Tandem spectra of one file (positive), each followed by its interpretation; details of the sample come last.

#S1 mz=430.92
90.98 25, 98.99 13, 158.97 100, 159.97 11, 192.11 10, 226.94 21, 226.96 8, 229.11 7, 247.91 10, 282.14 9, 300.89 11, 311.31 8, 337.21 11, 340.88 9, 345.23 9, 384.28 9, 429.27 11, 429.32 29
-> Reads as inorganic or metal-containing ion. This scan alone may not settle the call. tR 9.5 min.

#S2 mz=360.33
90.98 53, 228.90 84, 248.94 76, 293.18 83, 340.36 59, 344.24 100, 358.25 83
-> Composition C22H43NNaO+; not identified further. Another ion of the same compound would help confirm this. tR 9.1 min.

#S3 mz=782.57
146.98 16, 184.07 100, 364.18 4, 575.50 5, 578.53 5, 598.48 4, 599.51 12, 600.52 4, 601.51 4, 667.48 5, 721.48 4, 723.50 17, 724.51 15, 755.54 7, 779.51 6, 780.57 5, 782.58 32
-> Tentatively the lipid PC 36:4 (C44H80NO8P, [M+H]+). tR 8.7 min.

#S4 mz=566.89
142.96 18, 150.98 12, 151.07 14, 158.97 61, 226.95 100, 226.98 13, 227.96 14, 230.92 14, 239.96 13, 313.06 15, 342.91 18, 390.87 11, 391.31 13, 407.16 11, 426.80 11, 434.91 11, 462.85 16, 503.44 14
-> Reads as salt cluster ion (C8O8F12Na5+). This scan alone may not settle the call. tR 9.5 min.

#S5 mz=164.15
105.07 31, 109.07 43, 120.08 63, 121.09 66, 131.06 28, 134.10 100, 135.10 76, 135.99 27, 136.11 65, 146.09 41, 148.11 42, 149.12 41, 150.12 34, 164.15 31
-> Composition C11H18N+; not identified further. This scan alone may not settle the call. tR 8.8 min.

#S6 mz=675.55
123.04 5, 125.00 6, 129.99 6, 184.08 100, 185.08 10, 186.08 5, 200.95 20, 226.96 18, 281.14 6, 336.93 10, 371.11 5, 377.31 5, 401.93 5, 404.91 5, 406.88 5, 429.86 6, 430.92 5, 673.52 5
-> Ion C37H76N2O6P+, likely [M+H]+ of C37H75N2O6P; structure open. Class: Sphingolipids. tR 9.7 min.

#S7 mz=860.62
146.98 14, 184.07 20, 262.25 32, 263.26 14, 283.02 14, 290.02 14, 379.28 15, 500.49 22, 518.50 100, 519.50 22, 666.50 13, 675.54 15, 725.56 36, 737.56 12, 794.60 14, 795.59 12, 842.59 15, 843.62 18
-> Best ion formula, uncertain: C46H86NO13+. This scan alone may not settle the call. tR 8.8 min.

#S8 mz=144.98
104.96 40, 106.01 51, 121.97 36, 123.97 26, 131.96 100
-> Best ion formula, uncertain: C5H2N2NaS+. tR 8.3 min.

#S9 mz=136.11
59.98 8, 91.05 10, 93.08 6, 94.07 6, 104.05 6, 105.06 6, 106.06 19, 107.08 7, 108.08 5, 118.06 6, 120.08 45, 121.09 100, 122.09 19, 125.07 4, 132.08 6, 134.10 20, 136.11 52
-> Best ion formula, uncertain: C9H14N+. This scan alone may not settle the call. tR 9.8 min.

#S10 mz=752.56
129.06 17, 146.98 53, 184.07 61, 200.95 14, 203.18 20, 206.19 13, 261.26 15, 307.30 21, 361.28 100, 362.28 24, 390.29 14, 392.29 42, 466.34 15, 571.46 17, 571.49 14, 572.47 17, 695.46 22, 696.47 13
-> Best ion formula, uncertain: C43H79NO7P+. tR 9.4 min.

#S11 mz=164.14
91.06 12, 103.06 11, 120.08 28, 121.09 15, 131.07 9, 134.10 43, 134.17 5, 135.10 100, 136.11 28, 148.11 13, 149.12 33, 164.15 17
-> Ion C11H18N+, likely [M+H]+ of C11H17N; structure open. tR 9.3 min.

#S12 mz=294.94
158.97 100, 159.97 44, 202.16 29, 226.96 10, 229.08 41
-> Reads as inorganic or metal-containing ion. tR 9.5 min.

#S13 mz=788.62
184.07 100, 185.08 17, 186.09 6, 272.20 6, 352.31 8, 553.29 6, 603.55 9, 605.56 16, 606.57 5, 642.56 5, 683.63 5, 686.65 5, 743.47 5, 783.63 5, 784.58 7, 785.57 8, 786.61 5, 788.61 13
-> Ion C44H87NO8P+, likely [M+H]+ of C44H86NO8P; structure open. Class: Glycerophospholipids. tR 8.1 min.

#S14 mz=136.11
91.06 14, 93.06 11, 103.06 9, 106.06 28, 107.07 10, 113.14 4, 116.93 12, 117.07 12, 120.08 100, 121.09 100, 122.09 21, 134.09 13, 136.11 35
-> Composition C9H14N+; not identified further. tR 8.6 min.

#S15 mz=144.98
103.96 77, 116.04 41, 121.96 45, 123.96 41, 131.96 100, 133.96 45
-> Reads as inorganic or metal-containing ion. tR 9.4 min.

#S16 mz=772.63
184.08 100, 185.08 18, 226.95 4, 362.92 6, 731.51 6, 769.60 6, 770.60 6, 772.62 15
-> Probably PC O-36:2, C44H86NO7P, as [M+H]+. tR 9.4 min.

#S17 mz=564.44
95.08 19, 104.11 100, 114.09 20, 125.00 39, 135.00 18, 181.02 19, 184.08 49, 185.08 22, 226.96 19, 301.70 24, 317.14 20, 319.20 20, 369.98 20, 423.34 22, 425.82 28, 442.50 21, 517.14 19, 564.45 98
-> Best ion formula, uncertain: C30H63NO6P+. This scan alone may not settle the call. tR 8.0 min.

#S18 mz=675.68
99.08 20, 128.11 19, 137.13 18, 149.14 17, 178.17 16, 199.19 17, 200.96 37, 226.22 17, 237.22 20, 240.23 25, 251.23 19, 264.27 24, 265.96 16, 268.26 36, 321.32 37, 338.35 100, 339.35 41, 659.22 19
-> Composition C44H87N2O2+; not identified further. This scan alone may not settle the call. tR 9.2 min.

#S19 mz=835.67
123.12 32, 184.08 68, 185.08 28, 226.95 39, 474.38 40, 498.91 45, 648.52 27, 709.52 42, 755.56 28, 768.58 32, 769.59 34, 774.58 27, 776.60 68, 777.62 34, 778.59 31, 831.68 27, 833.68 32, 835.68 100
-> Best ion formula, uncertain: C47H93N2NaO6P+. Another ion of the same compound would help confirm this. tR 9.0 min.

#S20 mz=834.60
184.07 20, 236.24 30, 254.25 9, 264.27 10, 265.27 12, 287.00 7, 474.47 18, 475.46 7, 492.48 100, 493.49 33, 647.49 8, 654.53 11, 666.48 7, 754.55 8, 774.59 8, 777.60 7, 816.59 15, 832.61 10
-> Best ion formula, uncertain: C44H84NO13+. tR 8.7 min.

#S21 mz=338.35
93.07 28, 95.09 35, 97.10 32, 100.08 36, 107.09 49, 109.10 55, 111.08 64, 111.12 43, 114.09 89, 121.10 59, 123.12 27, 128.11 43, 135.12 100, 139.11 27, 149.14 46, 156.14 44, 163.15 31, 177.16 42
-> Best ion formula, uncertain: C22H44NO+. This scan alone may not settle the call. tR 9.2 min.

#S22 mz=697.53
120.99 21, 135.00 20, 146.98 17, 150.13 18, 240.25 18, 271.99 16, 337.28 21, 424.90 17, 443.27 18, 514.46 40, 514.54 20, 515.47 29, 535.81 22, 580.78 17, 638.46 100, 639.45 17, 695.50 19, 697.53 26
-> Composition C37H75N2NaO6P+; not identified further. Another ion of the same compound would help confirm this. tR 9.7 min.

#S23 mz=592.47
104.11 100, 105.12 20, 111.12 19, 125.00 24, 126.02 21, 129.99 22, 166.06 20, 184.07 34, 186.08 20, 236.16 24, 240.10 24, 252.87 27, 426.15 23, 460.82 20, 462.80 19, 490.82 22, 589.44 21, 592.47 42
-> Best ion formula, uncertain: C32H67NO6P+. This scan alone may not settle the call. tR 9.2 min.

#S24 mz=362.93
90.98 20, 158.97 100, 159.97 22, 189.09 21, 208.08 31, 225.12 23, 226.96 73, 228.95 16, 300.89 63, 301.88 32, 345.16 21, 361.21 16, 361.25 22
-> Reads as inorganic or metal-containing ion. tR 9.5 min.

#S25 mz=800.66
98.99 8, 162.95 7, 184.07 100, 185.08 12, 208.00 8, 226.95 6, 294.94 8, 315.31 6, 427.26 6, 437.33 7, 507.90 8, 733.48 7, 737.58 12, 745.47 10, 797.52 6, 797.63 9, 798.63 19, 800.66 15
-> Best ion formula, uncertain: C46H91NO7P+. This scan alone may not settle the call. tR 9.0 min.

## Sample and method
Sample origin: Homo sapiens
Instrument: maXis
Preparation in this study: Sputum extracted sequentially with ethyl acetate then methanol, dried and redissolved in methanol. Bruker maXis qTOF, water/acetonitrile gradient with 0.1% formic acid, 840 s run, positive ion data-dependent MS/MS.
Sample metadata: material: sputum; extract: ethyl acetate then methanol; clinical group: cystic fibrosis; method: Bruker maXis qTOF, positive mode, LC-MS/MS
Data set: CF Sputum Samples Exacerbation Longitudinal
